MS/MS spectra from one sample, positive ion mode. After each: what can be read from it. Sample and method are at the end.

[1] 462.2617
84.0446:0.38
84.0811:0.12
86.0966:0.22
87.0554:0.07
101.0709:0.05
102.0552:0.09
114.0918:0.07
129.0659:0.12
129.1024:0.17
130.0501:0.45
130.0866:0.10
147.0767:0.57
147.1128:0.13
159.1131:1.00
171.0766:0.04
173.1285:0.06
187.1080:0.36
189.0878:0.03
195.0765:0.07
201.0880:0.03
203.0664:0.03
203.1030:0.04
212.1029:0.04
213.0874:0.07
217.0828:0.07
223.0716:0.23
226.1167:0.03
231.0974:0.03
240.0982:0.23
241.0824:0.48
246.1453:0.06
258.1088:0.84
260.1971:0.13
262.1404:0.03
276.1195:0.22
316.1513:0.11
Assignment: Low-mass fragments fit 159.1131 C7H15N2O2+, 147.1128 C6H15N2O2+, 147.0767 C5H11N2O3+, 130.0866 C6H12NO2+, 130.0501 C5H8NO3+, 129.1024 C6H13N2O+, 129.0659 C5H9N2O2+, 114.0918 C6H12NO+, 102.0552 C4H8NO2+, 87.0554 C3H7N2O+, 86.0966 C5H12N+, 84.0811 C5H10N+, 84.0446 C4H6NO+. Commonly read as 86.0966 (leucine or isoleucine immonium), 84.0446 (glutamate or glutamine fragment), though other structures fit. No confident formula. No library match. Retention time: 0.6 min.

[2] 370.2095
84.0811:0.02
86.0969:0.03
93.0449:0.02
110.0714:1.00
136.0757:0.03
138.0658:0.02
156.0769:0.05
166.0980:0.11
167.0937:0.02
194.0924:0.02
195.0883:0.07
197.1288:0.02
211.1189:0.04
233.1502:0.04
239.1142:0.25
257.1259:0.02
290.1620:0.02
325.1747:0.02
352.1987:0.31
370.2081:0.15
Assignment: Tentatively CC(C)CC(N)C(=O)NC(C(=O)NC(Cc1cnc[nH]1)C(=O)O)C(C)O or a related isomer (C16H27N5O5, [M+H]+). (p = 0.51). Retention time: 0.7 min.
Annotated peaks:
370.2081 = precursor
352.1987 = C16H26N5O4+ (loss of H2O)
239.1142 = C10H15N4O3+
211.1189 = C9H15N4O2+
195.0883 = C8H11N4O2+
166.0980 = C8H12N3O+
156.0769 = C6H10N3O2+
110.0714 = C5H8N3+

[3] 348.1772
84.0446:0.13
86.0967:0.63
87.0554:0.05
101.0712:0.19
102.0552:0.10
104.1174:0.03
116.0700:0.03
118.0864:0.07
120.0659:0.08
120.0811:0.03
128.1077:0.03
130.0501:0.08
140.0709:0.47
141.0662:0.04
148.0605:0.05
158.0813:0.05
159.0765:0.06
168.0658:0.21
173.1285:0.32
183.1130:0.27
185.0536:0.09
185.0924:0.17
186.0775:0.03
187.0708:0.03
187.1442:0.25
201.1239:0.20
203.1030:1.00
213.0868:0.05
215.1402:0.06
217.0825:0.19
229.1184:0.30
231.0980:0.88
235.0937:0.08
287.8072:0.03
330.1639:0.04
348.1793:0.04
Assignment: Ion C14H26N3O7+, likely [M+H]+ of C14H25N3O7; structure open. (p = 0.99). Retention time: 0.8 min.
Possible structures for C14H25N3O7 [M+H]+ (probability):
Thr-Glu-Val, CC(C)C(NC(=O)C(CCC(=O)O)NC(=O)C(N)C(C)O)C(=O)O (0.16)
Ile-Asp-Thr, CCC(C)C(N)C(=O)NC(CC(=O)O)C(=O)NC(C(=O)O)C(C)O (0.03)
something else (0.81)
Annotated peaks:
348.1793 = precursor
235.0937 = C8H15N2O6+
231.0980 = C9H15N2O5+
229.1184 = C10H17N2O4+
217.0825 = C8H13N2O5+
215.1402 = C10H19N2O3+
213.0868 = C9H13N2O4+
203.1030 = C8H15N2O4+
201.1239 = C9H17N2O3+
187.1442 = C9H19N2O2+
185.0924 = C8H13N2O3+
183.1130 = C9H15N2O2+
173.1285 = C8H17N2O2+
168.0658 = C8H10NO3+
159.0765 = C6H11N2O3+
158.0813 = C7H12NO3+
148.0605 = C5H10NO4+
141.0662 = C6H9N2O2+
140.0709 = C7H10NO2+
130.0501 = C5H8NO3+
120.0659 = C4H10NO3+
118.0864 = C5H12NO2+
102.0552 = C4H8NO2+
101.0712 = C4H9N2O+
87.0554 = C3H7N2O+
86.0967 = C5H12N+
84.0446 = C4H6NO+

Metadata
Source: Mus musculus
MS platform: Q Exactive
Material: feces
Data set: IHCair BSH mouse fecal QE
